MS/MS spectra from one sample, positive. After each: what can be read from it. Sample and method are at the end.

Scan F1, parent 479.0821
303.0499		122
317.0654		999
Ion formula probably C21H19O13+. (p = 0.81). RT 319 s.
Assigned peaks: 317.0654 C16H13O7+ (loss of C5H6O6) | 303.0499 C15H11O7+ (loss of C6H8O6)

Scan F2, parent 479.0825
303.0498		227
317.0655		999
Ion formula probably C21H19O13+. (p = 0.81). RT 321 s.
Assigned peaks: 317.0655 C16H13O7+ (loss of C5H6O6) | 303.0498 C15H11O7+ (loss of C6H8O6)

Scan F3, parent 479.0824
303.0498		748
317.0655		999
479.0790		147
[M+H]+ of C21H18O13; a weak lead is Quercetin-3-O-glucuronide, O=C(O)C1OC(Oc2c(-c3ccc(O)c(O)c3)oc3cc(O)cc(O)c3c2=O)C(O)C(O)C1O or something close to it. Likely class: Flavonoids. (p = 0.66). RT 322 s.
Assigned peaks: 479.0790 C21H19O13+ (precursor) | 317.0655 C16H13O7+ (loss of C5H6O6) | 303.0498 C15H11O7+ (loss of C6H8O6)
Candidates for C21H18O13 [M+H]+, with the chance of each: 17% Quercetin-3-O-glucuronide, O=C(O)C1OC(Oc2c(-c3ccc(O)c(O)c3)oc3cc(O)cc(O)c3c2=O)C(O)C(O)C1O | 83% other

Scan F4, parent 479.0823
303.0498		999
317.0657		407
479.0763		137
[M+H]+ of C21H18O13; a weak lead is Quercetin-3-O-glucuronide, O=C(O)C1OC(Oc2c(-c3ccc(O)c(O)c3)oc3cc(O)cc(O)c3c2=O)C(O)C(O)C1O or something close to it. Likely class: Flavonoids. (p = 0.52). RT 324 s.
Assigned peaks: 317.0657 C16H13O7+ (loss of C5H6O6) | 303.0498 C15H11O7+ (loss of C6H8O6)
Candidates for C21H18O13 [M+H]+, with the chance of each: 36% Quercetin-3-O-glucuronide, O=C(O)C1OC(Oc2c(-c3ccc(O)c(O)c3)oc3cc(O)cc(O)c3c2=O)C(O)C(O)C1O | 64% other

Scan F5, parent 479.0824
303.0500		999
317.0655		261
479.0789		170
Ion formula probably C21H19O13+. Likely class: Flavonoids. (p = 0.78). RT 325 s.
Assigned peaks: 479.0789 C21H19O13+ (precursor) | 317.0655 C16H13O7+ (loss of C5H6O6) | 303.0500 C15H11O7+ (loss of C6H8O6)
Candidates for C21H18O13 [M+H]+, with the chance of each: 12% Quercetin-3-O-glucuronide, O=C(O)C1OC(Oc2c(-c3ccc(O)c(O)c3)oc3cc(O)cc(O)c3c2=O)C(O)C(O)C1O | 88% other

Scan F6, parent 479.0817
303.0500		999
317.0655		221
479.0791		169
Ion formula probably C21H19O13+. Likely class: Flavonoids. (p = 0.78). RT 326 s.
Assigned peaks: 479.0791 C21H19O13+ (precursor) | 317.0655 C16H13O7+ (loss of C5H6O6) | 303.0500 C15H11O7+ (loss of C6H8O6)
Candidates for C21H18O13 [M+H]+, with the chance of each: 12% Quercetin-3-O-glucuronide, O=C(O)C1OC(Oc2c(-c3ccc(O)c(O)c3)oc3cc(O)cc(O)c3c2=O)C(O)C(O)C1O | 88% other

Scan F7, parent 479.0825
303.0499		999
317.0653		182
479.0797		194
Ion formula probably C21H19O13+. Likely class: Flavonoids. (p = 0.78). RT 327 s.
Assigned peaks: 479.0797 C21H19O13+ (precursor) | 317.0653 C16H13O7+ (loss of C5H6O6) | 303.0499 C15H11O7+ (loss of C6H8O6)
Candidates for C21H18O13 [M+H]+, with the chance of each: 12% Quercetin-3-O-glucuronide, O=C(O)C1OC(Oc2c(-c3ccc(O)c(O)c3)oc3cc(O)cc(O)c3c2=O)C(O)C(O)C1O | 88% other

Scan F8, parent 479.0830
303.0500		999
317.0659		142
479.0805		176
Ion C21H19O13+, likely [M+H]+ of C21H18O13; structure open. Likely class: Flavonoids. (p = 0.74). RT 328 s.
Assigned peaks: 479.0805 C21H19O13+ (precursor) | 317.0659 C16H13O7+ (loss of C5H6O6) | 303.0500 C15H11O7+ (loss of C6H8O6)
Candidates for C21H18O13 [M+H]+, with the chance of each: 35% Quercetin-3-O-glucuronide, O=C(O)C1OC(Oc2c(-c3ccc(O)c(O)c3)oc3cc(O)cc(O)c3c2=O)C(O)C(O)C1O | 65% other

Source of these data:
Species: Althaea officinalis
Mass spectrometer: Orbitrap Fusion
Sample: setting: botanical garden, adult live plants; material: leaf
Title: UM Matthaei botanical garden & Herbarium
